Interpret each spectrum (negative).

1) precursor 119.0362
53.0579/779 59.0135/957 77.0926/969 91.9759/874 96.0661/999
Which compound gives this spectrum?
Tentative composition C5H3N4-. Some main peaks are unassigned, so the spectrum may be mixed. The spectrum may be mixed. Eluted at 754 s. Collision energy 53.

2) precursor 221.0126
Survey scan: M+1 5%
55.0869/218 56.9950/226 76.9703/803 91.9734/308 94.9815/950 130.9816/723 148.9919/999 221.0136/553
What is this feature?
Likely inorganic or metal-containing ion. Estimated probability 0.80. Eluted at 764 s. Collision energy 53.

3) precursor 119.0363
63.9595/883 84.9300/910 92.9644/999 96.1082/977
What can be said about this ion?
Tentative composition C5H3N4-. Some main peaks are unassigned, so the spectrum may be mixed. The spectrum may be mixed. Eluted at 786 s. Collision energy 53.

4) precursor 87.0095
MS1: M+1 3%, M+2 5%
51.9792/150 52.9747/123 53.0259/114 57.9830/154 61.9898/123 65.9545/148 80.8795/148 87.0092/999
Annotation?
Likely inorganic or metal-containing ion. Estimated probability 0.65. Eluted at 1212 s. Collision energy 53.

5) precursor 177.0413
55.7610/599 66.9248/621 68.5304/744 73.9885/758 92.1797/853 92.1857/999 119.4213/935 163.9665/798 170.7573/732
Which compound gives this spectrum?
Tentative composition C7H5N4O2-. Some main peaks are unassigned, so the spectrum may be mixed. The spectrum may be mixed. Eluted at 1216 s. Collision energy 53.

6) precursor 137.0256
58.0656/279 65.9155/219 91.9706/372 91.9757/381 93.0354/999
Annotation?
Precursor loses CO2 to 93.0354. The spectrum may be mixed. Eluted at 1612 s. Collision energy 53.

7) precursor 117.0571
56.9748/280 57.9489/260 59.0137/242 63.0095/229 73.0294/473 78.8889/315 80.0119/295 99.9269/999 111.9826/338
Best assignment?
No annotation. The spectrum may be mixed. Eluted at 1641 s. Collision energy 53.

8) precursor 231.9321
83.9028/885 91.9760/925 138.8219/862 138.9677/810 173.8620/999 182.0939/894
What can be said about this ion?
Likely inorganic or metal-containing ion. Estimated probability 0.65. Eluted at 1672 s. Collision energy 53.

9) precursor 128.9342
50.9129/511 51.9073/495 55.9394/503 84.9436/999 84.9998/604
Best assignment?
Likely inorganic or metal-containing ion. Estimated probability 0.65. The spectrum may be mixed. Eluted at 1678 s. Collision energy 53.

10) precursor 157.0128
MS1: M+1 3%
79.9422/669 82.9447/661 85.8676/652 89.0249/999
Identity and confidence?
Likely inorganic or metal-containing ion. Estimated probability 0.65. Eluted at 1742 s. Collision energy 53.

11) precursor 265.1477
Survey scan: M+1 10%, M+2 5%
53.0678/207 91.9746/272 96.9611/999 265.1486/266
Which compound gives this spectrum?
C12H25O4S-; most likely C12H26O4S as [M-H]-. No structure assigned. Estimated probability 0.77. Eluted at 1980 s. Collision energy 53.
Chance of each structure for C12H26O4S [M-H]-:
  Dodecyl sulfate, CCCCCCCCCCCCOS(=O)(=O)O (30%)
  not listed (70%)
Peaks:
  96.9611 = HO4S-
  265.1486 = C12H25O4S- precursor

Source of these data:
Source: Rattus norvegicus
Mass spectrometer: Thermo Q Exactive Orbitrap
Health: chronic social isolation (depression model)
Material: serum
Treatment: vehicle (saline)
Time: 3 weeks treatment
Sample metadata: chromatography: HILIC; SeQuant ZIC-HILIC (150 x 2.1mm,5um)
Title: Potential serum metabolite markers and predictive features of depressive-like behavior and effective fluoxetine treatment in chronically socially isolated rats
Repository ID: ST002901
